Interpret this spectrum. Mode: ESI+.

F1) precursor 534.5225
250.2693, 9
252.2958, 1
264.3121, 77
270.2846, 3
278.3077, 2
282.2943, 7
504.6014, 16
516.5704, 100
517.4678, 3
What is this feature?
Ion formula C35H68NO2+; adduct and structure open. A better scan would help confirm this. Much of the strong signal is not assigned to this ion. Retention 58.4 min.

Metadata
Organism or sample type: Homo sapiens
MS platform: LTQ Orbitrap Velos
Preparation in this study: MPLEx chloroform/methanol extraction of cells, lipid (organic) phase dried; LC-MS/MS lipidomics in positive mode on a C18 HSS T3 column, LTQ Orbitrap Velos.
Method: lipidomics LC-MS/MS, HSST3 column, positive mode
Treatment: icMERS-CoV infection
Time: 36 h
Material: primary lung fibroblasts
Study: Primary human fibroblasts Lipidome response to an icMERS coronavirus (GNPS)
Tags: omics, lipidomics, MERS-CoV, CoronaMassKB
